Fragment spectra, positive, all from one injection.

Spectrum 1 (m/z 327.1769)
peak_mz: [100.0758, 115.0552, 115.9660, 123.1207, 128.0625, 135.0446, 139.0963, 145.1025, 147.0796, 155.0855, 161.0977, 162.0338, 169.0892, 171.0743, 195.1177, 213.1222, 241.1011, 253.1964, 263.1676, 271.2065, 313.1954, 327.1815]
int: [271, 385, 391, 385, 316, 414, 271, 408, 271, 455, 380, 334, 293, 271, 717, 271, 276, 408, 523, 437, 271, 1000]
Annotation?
Low-mass fragments fit 155.0855 C12H11+, 145.1025 C11H13+, 115.0552 C9H7+. Formula: undetermined. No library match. Eluted at 389 s. Collision energy 15.

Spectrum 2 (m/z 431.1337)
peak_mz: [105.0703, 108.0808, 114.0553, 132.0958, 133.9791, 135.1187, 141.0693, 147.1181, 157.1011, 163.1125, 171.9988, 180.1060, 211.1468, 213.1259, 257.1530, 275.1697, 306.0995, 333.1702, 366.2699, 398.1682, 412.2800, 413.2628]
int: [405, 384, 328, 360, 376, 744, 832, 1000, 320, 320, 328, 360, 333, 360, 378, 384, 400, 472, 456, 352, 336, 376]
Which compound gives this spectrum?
Low-mass fragments fit 147.1181 C11H15+, 114.0553 C5H8NO2+, 108.0808 C7H10N+, 105.0703 C8H9+. Ranked ion formulas (unconfirmed): C21H23F3KN2O2+, score 0.31. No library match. Eluted at 408 s. Collision energy 15.

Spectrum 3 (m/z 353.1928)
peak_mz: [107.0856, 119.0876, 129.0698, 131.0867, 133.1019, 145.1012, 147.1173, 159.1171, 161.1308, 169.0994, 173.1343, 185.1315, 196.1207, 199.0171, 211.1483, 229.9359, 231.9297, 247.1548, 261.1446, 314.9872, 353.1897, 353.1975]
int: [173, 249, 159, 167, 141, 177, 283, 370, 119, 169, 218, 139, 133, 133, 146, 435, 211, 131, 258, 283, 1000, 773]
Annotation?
Low-mass fragments fit 159.1171 C12H15+, 147.1173 C11H15+, 145.1012 C11H13+, 133.1019 C10H13+, 131.0867 C10H11+, 129.0698 C10H9+, 107.0856 C8H11+. Formula: undetermined. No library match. Eluted at 416 s. Collision energy 15.

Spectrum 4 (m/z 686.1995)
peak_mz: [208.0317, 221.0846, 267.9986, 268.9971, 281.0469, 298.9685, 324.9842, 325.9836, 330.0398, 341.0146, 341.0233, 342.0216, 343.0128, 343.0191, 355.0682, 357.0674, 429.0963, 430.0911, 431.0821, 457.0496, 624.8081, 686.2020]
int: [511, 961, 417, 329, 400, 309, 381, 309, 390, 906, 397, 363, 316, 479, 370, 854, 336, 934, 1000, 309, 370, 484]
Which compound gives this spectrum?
Ranked ion formulas (unconfirmed): C33H37NO13P+, score 0.25. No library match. Eluted at 789 s. Collision energy 15.

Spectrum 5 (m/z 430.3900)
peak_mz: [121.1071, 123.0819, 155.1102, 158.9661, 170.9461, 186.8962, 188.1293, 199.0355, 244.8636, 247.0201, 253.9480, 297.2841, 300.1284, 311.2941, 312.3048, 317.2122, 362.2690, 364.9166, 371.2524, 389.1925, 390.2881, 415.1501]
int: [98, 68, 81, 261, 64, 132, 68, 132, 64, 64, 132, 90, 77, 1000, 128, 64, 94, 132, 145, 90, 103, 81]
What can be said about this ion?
Low-mass fragments fit 123.0819 C8H11O+. Ranked ion formulas (unconfirmed): C25H52NO4+, score 0.09. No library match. The spectrum may be mixed. Eluted at 610 s. Collision energy 15.

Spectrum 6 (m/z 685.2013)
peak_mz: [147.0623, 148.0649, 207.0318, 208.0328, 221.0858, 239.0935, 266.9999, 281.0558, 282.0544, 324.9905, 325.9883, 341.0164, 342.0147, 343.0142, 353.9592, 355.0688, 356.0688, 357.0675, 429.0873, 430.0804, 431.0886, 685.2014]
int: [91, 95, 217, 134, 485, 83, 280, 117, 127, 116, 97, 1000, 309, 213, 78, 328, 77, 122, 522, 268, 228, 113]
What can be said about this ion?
Likely siloxane background ion. (p = 0.95). Eluted at 786 s. Collision energy 15.

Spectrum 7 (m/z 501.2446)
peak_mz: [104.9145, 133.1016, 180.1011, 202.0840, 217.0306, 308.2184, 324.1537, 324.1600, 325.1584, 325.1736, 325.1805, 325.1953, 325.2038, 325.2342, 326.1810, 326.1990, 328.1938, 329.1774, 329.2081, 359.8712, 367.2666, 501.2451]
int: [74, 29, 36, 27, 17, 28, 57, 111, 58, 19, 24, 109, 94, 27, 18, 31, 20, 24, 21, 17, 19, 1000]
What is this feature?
Low-mass fragments fit 133.1016 C10H13+. Formula: undetermined. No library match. Eluted at 390 s. Collision energy 15.

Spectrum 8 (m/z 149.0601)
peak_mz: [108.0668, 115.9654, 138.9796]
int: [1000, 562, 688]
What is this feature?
Ion formula probably C9H9O2+. Another ion of the same compound would help confirm this. Some main peaks are unassigned, so the spectrum may be mixed. The spectrum may be mixed. Eluted at 489 s. Collision energy 15.

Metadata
Acquired on: Waters SYNAPT G2-S
